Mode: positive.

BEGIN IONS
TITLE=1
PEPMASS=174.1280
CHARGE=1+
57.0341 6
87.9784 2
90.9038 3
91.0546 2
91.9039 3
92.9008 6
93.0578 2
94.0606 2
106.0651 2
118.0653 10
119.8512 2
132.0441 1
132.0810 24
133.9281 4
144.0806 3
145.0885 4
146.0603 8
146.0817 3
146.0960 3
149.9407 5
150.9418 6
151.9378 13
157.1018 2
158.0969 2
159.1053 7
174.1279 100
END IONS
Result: The ion is C12H16N+. This scan alone may not settle the call. Retention time: 3.1 min.

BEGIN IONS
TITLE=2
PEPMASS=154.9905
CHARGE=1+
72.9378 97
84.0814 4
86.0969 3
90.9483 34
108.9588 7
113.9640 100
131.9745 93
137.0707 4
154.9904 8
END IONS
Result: Likely inorganic or metal-containing ion. Estimated probability 0.80. Retention time: 3.1 min.

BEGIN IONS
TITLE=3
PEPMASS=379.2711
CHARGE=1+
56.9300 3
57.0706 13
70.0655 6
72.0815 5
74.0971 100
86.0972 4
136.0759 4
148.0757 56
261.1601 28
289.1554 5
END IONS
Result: Small ions: 148.0757 C9H10NO+, 74.0971 C4H12N+, 70.0655 C4H8N+. Ranked ion formulas (unconfirmed): C20H35N4O3+ 0.39. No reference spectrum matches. Retention time: 3.1 min.

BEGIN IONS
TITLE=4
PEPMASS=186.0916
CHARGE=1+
55.0185 1 C3H3O+
69.0342 22 C4H5O+
74.0969 1
75.1002 1
130.0653 3 C9H8N+ (loss of C3H4O)
143.0731 9 C10H9N+•
144.0809 21 C10H10N+ (loss of C2H2O)
158.0599 2 C10H8NO+ (loss of C2H4)
158.0966 7 C11H12N+ (loss of CO)
159.0809 1
167.0737 1
168.0809 26 C12H10N+ (loss of H2O)
171.0673 2
186.0915 100 C12H12NO+ precursor
END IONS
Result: Ion C12H12NO+, likely [M+H]+ of C12H11NO; structure open. Estimated probability 0.86. Retention time: 3.1 min.
Candidates for C12H11NO [M+H]+, with the chance of each: N-(2-ethynylphenyl)but-2-enamide, C#Cc1ccccc1NC(=O)C=CC 0.05; 1-(1H-indol-3-yl)but-2-en-1-one, CC=CC(=O)c1c[nH]c2ccccc12 0.05; other 0.90

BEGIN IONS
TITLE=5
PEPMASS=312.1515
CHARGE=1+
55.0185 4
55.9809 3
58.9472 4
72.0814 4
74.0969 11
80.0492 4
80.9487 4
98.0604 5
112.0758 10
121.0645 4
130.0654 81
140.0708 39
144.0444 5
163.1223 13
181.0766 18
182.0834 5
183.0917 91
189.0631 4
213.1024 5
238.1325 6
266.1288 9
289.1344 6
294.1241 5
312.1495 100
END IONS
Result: Small ions: 140.0708 C7H10NO2+, 130.0654 C9H8N+, 112.0758 C6H10NO+, 98.0604 C5H8NO+, 74.0969 C4H12N+. Often a marker: 130.0654 (indole methylene); isomers are possible. No confident formula. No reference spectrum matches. Retention time: 3.1 min.

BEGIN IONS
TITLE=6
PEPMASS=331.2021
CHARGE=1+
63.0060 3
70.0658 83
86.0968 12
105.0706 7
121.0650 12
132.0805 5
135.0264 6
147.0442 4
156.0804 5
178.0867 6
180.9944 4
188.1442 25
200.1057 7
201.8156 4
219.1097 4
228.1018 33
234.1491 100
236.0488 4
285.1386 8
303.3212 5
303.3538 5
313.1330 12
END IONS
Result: Small ions: 121.0650 C8H9O+, 105.0706 C8H9+, 86.0968 C5H12N+. No confident formula. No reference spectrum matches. Retention time: 3.1 min.

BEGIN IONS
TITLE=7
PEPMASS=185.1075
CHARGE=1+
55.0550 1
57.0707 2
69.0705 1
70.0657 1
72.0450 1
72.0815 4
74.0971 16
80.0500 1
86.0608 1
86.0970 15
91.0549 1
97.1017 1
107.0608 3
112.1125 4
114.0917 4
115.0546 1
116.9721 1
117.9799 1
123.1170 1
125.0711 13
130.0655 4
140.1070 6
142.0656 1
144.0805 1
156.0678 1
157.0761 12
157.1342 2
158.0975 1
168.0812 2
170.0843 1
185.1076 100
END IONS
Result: Ion C12H13N2+, likely [M+H]+ of C12H12N2; structure open. Retention time: 3.2 min.

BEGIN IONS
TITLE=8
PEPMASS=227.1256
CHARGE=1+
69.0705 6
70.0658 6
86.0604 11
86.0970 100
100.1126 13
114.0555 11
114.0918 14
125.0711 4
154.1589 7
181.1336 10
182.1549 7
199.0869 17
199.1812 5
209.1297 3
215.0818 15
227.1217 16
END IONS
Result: Small ions: 86.0970 C5H12N+, 70.0658 C4H8N+, 69.0705 C5H9+. Often a marker: 86.0970 (leucine or isoleucine immonium); isomers are possible. No confident formula. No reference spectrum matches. Retention time: 3.2 min.

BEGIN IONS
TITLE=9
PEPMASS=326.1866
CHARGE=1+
70.0658 54 C4H8N+
118.0656 7 C8H8N+
145.0762 6 C9H9N2+
201.1387 100 C13H17N2+
229.1337 18 C14H17N2O+ (loss of C5H7NO)
239.1182 3
242.1286 3
267.1131 7 C16H15N2O2+ (loss of C3H9N)
281.1676 5
298.1904 6
326.1865 83 C19H24N3O2+ precursor
END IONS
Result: Ion C19H24N3O2+, likely [M+H]+ of C19H23N3O2; structure open. Estimated probability 0.74. Retention time: 3.2 min.
Candidates for C19H23N3O2 [M+H]+, with the chance of each: CC(C)CC1(c2c[nH]c3ccccc23)NC(=O)C2CCCN2C1=O 0.13; other 0.87

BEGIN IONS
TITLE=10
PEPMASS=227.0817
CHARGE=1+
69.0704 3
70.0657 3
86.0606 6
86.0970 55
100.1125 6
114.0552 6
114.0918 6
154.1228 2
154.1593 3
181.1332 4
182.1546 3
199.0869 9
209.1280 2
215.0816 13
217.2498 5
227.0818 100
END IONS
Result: Best ion formula, uncertain: C13H11N2O2+. Retention time: 3.2 min.

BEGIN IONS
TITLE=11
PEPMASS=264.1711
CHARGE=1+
67.0144 3
105.0340 3
193.0847 4
208.1084 31 C10H14N3O2+ (loss of C4H8)
222.1237 79 C11H16N3O2+ (loss of C3H6)
236.1758 6 C13H22N3O+ (loss of CO)
247.2176 2
264.1713 100 C14H22N3O2+ precursor
END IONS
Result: Best ion formula, uncertain: C14H22N3O2+. Estimated probability 0.73. Retention time: 3.2 min.

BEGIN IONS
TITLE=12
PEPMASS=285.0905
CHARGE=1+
69.0076 3
69.0704 12 C5H9+
70.0652 4 C4H8N+
86.0969 53 C5H12N+
130.0654 6 C9H8N+
156.0807 4 C11H10N+
171.0237 25
172.0063 96 C6H6NO3S+
172.0756 22 C11H10NO+
183.0223 34 C7H7N2O2S+
184.0759 5 C12H10NO+
186.0911 12 C12H12NO+ (loss of H5NO3S)
197.0373 4
200.1069 4
211.1228 15
218.2544 22
224.0945 7
226.1416 12
229.0968 7
239.0845 52 C11H15N2O2S+ (loss of CH2O2)
239.1173 58
240.1386 100
257.1289 9
END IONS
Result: Ion C12H17N2O4S+, likely [M+H]+ of C12H16N2O4S; structure open. Estimated probability 0.80. Retention time: 3.2 min.

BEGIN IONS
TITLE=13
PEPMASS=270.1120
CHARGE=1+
105.0339 100 C7H5O+ benzoyl
120.0810 19 C8H10N+ phenylalanine immonium
139.0867 12
167.0816 5
224.1091 3
END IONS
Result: Likely N-Benzoyl-l-phenylalanine, O=C(NC(Cc1ccccc1)C(=O)O)c1ccccc1 (C16H15NO3, [M+H]+). Likely class: Carboxylic acids and derivatives. Estimated probability 0.87. Retention time: 3.3 min.
Candidates for C16H15NO3 [M+H]+, with the chance of each: N-Benzoyl-l-phenylalanine, O=C(NC(Cc1ccccc1)C(=O)O)c1ccccc1 0.87; other 0.13

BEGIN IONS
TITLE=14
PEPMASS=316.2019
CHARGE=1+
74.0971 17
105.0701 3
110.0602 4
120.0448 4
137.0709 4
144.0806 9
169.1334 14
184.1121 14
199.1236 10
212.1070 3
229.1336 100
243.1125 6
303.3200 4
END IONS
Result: Ranked ion formulas (unconfirmed): C18H26N3O2+ 0.50. Top candidate: [M+H]+ of C18H25N3O2. Under C18H26N3O2+: fragment formulas: 243.1125 C14H15N2O2+, 229.1336 C14H17N2O+, 199.1236 C13H15N2+, 184.1121 C13H14N+, 169.1334 C9H17N2O+, 144.0806 C10H10N+, 110.0602 C6H8NO+, 74.0971 C4H12N+. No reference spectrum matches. Retention time: 3.3 min.

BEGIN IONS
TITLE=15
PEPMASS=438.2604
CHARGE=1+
57.0705 12 C4H9+
70.0658 100 C4H8N+
74.0970 13 C4H12N+
85.0653 5 C5H9O+
182.1179 42 C10H16NO2+
210.1125 31 C11H16NO3+
228.0767 5 C12H10N3O2+
229.1546 6 C11H21N2O3+
295.1552 10 C16H23O5+
307.1644 3
END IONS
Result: Ion C22H36N3O6+, likely [M+H]+ of C22H35N3O6; structure open. Estimated probability 0.84. Retention time: 3.3 min.

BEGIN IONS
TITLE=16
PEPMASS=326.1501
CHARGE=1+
68.0502 6 C4H6N+
70.0657 9 C4H8N+
86.0970 17 C5H12N+
113.0715 3
153.1395 4
154.1597 3
156.0811 6 C11H10N+
168.0809 6 C12H10N+
181.0764 4 C12H9N2+ from *c1cc2c([nH]c3ccccc32)c(C)n1
181.1334 34
199.0866 100 C12H11N2O+
209.1290 5
213.1025 3
214.0606 5
227.0816 99 C13H11N2O2+ (loss of C5H9NO)
229.1547 4
280.1449 20 C17H18N3O+ (loss of CH2O2)
326.1493 17 C18H20N3O3+ precursor
END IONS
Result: Likely Cc1nc(C(=O)NC(C(=O)O)C(C)C)cc2c1[nH]c1ccccc12 (C18H19N3O3, [M+H]+). Estimated probability 0.74. Retention time: 3.3 min.
Candidates for C18H19N3O3 [M+H]+, with the chance of each: Cc1nc(C(=O)NC(C(=O)O)C(C)C)cc2c1[nH]c1ccccc12 0.74; other 0.26

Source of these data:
Sample origin: Bacillus subtilis
Study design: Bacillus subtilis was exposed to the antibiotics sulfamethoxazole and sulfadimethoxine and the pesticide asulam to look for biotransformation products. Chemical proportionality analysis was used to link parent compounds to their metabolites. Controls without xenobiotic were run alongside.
Treatment: untreated control
Project: ChemProp2-Xenobiotic Metabolism
